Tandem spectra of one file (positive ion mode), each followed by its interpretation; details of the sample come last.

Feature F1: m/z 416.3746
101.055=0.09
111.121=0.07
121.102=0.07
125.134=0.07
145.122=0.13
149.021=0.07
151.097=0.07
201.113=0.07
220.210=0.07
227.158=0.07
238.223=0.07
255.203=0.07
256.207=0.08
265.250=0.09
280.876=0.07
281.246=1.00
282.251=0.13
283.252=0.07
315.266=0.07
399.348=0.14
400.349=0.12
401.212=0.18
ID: Tentative composition C24H50NO4+. Another ion of the same compound would help confirm this. Some main peaks are unassigned, so the spectrum may be mixed. Elutes at 8.7 min.

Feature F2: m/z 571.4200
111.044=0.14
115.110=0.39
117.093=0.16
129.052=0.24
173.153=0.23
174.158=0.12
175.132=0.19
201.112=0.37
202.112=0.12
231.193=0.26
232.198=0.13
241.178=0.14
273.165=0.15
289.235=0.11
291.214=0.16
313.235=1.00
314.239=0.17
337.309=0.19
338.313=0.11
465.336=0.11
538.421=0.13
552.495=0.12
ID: Tentative composition C32H59O8+. A better scan would help confirm this. Estimated probability 0.71. Elutes at 8.7 min.
Peak assignments: m/z 111.044 C6H7O2+; m/z 115.110 C7H15O+; m/z 129.052 C6H9O3+; m/z 173.153 C10H21O2+; m/z 175.132 C9H19O3+; m/z 201.112 C10H17O4+; m/z 231.193 C13H27O3+; m/z 241.178 C14H25O3+; m/z 289.235 C16H33O4+; m/z 291.214 C15H31O5+; m/z 313.235 C18H33O4+; m/z 337.309 C22H41O2+; m/z 465.336 C24H49O8+

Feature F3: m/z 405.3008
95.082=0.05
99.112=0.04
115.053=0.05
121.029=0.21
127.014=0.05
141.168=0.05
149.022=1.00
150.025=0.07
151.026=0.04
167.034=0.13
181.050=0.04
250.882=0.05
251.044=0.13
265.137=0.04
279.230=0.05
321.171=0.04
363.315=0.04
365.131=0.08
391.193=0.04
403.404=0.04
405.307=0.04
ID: Likely formula C25H40O4 ([M+H]+, ion C25H41O4+). Class: Benzene and substituted derivatives. Estimated probability 0.91. Elutes at 8.7 min.
Peak assignments: m/z 115.053 C9H7+; m/z 121.029 C7H5O2+; m/z 149.022 C8H5O3+; m/z 167.034 C8H7O4+; m/z 181.050 C9H9O4+; m/z 279.230 C18H31O2+
Chance of each structure for C25H40O4 [M+H]+: 2-O-decan-2-yl 1-O-heptyl benzene-1,2-dicarboxylate, CCCCCCCCC(C)OC(=O)c1ccccc1C(=O)OCCCCCCC, p=8%; 1-O-heptyl 2-O-(8-methylnonyl) benzene-1,2-dicarboxylate, CCCCCCCOC(=O)c1ccccc1C(=O)OCCCCCCCC(C)C, p=4%; not listed, p=88%

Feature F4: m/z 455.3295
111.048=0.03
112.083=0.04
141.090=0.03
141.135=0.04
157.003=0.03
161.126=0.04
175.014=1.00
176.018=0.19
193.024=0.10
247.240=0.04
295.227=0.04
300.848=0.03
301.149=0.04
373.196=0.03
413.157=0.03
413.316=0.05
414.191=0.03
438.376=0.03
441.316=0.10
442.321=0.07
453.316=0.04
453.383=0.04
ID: Tentative composition C26H48O4P+. Estimated probability 0.79. Elutes at 8.7 min.
Peak assignments: m/z 175.014 C6H8O4P+; m/z 413.316 C24H46O3P+ (C2H2O lost)
Chance of each structure for C26H47O4P [M+H]+: bis(8-methylnonyl) phenyl phosphate, CC(C)CCCCCCCOP(=O)(OCCCCCCCC(C)C)Oc1ccccc1, p=15%; didecyl phenyl phosphate, CCCCCCCCCCOP(=O)(OCCCCCCCCCC)Oc1ccccc1, p=8%; not listed, p=77%

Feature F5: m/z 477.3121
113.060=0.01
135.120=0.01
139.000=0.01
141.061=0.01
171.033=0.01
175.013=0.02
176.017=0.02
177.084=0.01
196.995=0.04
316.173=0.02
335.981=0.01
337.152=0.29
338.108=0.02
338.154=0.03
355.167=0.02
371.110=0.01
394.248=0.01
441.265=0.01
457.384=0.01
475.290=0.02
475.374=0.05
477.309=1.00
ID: Likely formula C26H47O4P ([M+Na]+, ion C26H47NaO4P+). Estimated probability 0.89. Elutes at 8.8 min.
Peak assignments: m/z 196.995 C6H7NaO4P+; m/z 337.152 C16H27NaO4P+; m/z 477.309 precursor
Chance of each structure for C26H47O4P [M+Na]+: bis(8-methylnonyl) phenyl phosphate, CC(C)CCCCCCCOP(=O)(OCCCCCCCC(C)C)Oc1ccccc1, p=41%; didecyl phenyl phosphate, CCCCCCCCCCOP(=O)(OCCCCCCCCCC)Oc1ccccc1, p=22%; (4-hydroxyphenyl) bis(8-methylnonyl) phosphite, CC(C)CCCCCCCOP(OCCCCCCCC(C)C)Oc1ccc(O)cc1, p=5%; not listed, p=32%

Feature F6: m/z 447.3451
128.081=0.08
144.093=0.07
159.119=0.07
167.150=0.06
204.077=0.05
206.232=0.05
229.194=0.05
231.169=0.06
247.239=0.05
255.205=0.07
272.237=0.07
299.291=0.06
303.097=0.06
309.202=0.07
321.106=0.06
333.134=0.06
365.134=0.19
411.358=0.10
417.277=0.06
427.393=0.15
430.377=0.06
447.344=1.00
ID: Ion formula C26H48NaO4+; adduct and structure open. Another ion of the same compound would help confirm this. Elutes at 8.8 min.

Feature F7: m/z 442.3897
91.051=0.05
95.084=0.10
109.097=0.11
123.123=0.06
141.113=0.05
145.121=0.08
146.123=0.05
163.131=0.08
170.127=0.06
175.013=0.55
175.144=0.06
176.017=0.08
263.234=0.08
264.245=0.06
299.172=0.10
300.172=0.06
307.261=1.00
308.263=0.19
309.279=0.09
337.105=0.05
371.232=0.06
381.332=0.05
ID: Likely formula C26H48O4 ([M+NH4]+, ion C26H52NO4+). Some main peaks are unassigned, so the spectrum may be mixed. Elutes at 8.8 min.

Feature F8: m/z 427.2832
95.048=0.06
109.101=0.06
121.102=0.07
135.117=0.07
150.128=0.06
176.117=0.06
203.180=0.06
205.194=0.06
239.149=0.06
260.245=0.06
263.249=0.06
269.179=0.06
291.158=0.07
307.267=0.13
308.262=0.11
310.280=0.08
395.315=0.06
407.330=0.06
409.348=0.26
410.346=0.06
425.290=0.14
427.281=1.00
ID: Tentative composition C25H40NaO4+. Another ion of the same compound would help confirm this. Elutes at 8.8 min.

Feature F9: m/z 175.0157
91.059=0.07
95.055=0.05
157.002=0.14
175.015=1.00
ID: Likely formula C6H7O4P ([M+H]+, ion C6H8O4P+). A better scan would help confirm this. Estimated probability 0.78. Elutes at 8.8 min.
Peak assignments: m/z 157.002 C6H6O3P+ (H2O lost); m/z 175.015 precursor
Chance of each structure for C6H7O4P [M+H]+: Phenylphosphoric acid, O=P(O)(O)Oc1ccccc1, p=35%; (3-Hydroxyphenyl)phosphonic acid, O=P(O)(O)c1cccc(O)c1, p=21%; (4-Hydroxyphenyl)phosphonic acid, O=P(O)(O)c1ccc(O)cc1, p=12%; not listed, p=32%

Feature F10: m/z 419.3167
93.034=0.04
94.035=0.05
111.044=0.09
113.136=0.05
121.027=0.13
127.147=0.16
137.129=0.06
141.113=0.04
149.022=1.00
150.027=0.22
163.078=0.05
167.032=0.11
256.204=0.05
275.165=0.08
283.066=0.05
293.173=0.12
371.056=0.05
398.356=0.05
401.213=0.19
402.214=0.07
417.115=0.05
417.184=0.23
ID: Likely formula C26H42O4 ([M+H]+, ion C26H43O4+). Class: Benzene and substituted derivatives. Estimated probability 0.81. Elutes at 8.8 min.
Peak assignments: m/z 93.034 C6H5O+; m/z 111.044 C6H7O2+; m/z 121.027 C7H5O2+; m/z 127.147 C9H19+; m/z 149.022 C8H5O3+; m/z 167.032 C8H7O4+; m/z 275.165 C17H23O3+; m/z 293.173 C17H25O4+

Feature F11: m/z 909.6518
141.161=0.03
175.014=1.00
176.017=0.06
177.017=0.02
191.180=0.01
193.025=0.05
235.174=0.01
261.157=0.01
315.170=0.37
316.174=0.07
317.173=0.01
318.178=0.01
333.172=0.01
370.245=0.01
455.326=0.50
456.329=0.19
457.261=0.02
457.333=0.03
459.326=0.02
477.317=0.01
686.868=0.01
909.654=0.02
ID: Tentative composition C52H95O8P2+. Estimated probability 0.65. Elutes at 8.9 min.
Peak assignments: m/z 175.014 C6H8O4P+; m/z 193.025 C6H10O5P+; m/z 909.654 precursor

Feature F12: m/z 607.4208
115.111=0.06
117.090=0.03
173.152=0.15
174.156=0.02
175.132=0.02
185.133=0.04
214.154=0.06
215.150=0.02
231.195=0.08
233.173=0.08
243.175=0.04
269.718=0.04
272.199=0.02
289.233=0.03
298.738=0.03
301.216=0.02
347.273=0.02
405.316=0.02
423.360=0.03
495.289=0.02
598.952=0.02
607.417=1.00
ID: Likely formula C33H60O8 ([M+Na]+, ion C33H60NaO8+). Another ion of the same compound would help confirm this. Estimated probability 0.73. Elutes at 8.9 min.
Peak assignments: m/z 115.111 C7H15O+; m/z 117.090 C6H13O2+; m/z 173.152 C10H21O2+; m/z 175.132 C9H19O3+; m/z 185.133 C14H17+; m/z 231.195 C13H27O3+; m/z 233.173 C12H25O4+; m/z 243.175 C17H23O+; m/z 289.233 C16H33O4+; m/z 347.273 C19H39O5+; m/z 405.316 C22H45O6+; m/z 495.289 C25H44NaO8+; m/z 607.417 precursor

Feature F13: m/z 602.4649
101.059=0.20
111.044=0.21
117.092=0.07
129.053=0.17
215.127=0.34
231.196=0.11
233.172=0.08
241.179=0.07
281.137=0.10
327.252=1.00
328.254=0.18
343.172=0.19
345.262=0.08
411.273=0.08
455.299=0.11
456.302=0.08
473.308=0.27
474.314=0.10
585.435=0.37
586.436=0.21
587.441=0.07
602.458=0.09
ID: Likely formula C33H60O8 ([M+NH4]+, ion C33H64NO8+). Estimated probability 0.80. Elutes at 8.9 min.
Peak assignments: m/z 101.059 C5H9O2+; m/z 111.044 C6H7O2+; m/z 129.053 C6H9O3+; m/z 215.127 C11H19O4+; m/z 233.172 C12H25O4+; m/z 241.179 C14H25O3+; m/z 281.137 C15H21O5+; m/z 327.252 C19H35O4+; m/z 345.262 C19H37O5+; m/z 473.308 C25H45O8+; m/z 585.435 C33H61O8+ (NH3 lost)

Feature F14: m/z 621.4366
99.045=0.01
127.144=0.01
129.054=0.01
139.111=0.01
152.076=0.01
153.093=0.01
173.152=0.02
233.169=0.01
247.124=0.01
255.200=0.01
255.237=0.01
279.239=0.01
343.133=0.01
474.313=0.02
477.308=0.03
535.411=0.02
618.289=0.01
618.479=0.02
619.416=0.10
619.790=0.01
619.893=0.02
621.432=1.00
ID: Ion formula C34H62NaO8+; adduct and structure open. Another ion of the same compound would help confirm this. Elutes at 8.9 min.

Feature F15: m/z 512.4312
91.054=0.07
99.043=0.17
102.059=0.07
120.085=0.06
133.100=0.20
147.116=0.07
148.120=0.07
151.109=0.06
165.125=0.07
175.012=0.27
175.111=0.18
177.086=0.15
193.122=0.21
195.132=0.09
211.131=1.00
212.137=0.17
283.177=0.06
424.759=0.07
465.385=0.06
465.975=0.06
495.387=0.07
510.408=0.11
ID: Tentative composition C30H58NO5+. Estimated probability 0.57. Elutes at 9.0 min.
Peak assignments: m/z 91.054 C7H7+; m/z 99.043 C5H7O2+; m/z 133.100 C10H13+; m/z 147.116 C11H15+; m/z 151.109 C10H15O+; m/z 165.125 C11H17O+; m/z 175.111 C12H15O+; m/z 193.122 C12H17O2+; m/z 211.131 C12H19O3+

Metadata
Sample origin: Homo sapiens
Acquired on: maXis
Material: skin swab
Project: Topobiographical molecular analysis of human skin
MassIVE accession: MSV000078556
